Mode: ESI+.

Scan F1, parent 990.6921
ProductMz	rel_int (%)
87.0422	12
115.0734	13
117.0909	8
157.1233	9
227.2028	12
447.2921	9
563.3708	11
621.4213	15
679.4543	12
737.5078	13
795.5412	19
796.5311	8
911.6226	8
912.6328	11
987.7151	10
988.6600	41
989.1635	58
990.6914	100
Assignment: By mass alone: 157.1233 C9H17O2+. No formula scored well. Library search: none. Elutes at 579 s.

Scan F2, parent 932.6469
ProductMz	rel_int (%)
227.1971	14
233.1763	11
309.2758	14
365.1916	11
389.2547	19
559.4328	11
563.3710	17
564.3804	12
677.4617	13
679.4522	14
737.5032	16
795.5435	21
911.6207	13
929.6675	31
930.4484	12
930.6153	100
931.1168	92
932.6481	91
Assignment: No formula scored well. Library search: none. Elutes at 557 s.

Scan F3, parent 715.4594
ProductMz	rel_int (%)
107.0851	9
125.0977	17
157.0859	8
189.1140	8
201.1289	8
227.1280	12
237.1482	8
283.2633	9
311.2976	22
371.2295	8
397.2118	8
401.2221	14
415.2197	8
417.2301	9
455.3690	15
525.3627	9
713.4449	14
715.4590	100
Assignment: By mass alone: 107.0851 C8H11+. No formula scored well. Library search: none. Elutes at 443 s.

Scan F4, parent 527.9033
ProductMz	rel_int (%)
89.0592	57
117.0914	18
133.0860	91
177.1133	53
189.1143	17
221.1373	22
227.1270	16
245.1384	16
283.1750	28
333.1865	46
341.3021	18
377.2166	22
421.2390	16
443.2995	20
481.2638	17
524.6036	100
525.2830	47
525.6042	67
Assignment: By mass alone: 117.0914 C6H13O2+, 89.0592 C4H9O2+. No formula scored well. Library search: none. Elutes at 487 s.

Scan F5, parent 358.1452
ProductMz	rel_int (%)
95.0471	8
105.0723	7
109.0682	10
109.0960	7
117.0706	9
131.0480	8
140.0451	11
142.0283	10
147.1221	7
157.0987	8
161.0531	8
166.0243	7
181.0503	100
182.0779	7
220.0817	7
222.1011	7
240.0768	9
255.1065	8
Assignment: By mass alone: 140.0451 C5H6N3O2+, 117.0706 C9H9+. No formula scored well. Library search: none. Elutes at 172 s.

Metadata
Organism: Homo sapiens
Acquired on: maXis
Study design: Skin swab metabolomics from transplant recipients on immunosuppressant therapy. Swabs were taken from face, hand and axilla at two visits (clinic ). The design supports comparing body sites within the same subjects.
Material: hand skin swab
Method: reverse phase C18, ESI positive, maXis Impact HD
Side: Left
Clinical group: transplant recipients, chronic illness
Treatment: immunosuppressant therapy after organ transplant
Extract: methanol 100%
Time: lab visit
Data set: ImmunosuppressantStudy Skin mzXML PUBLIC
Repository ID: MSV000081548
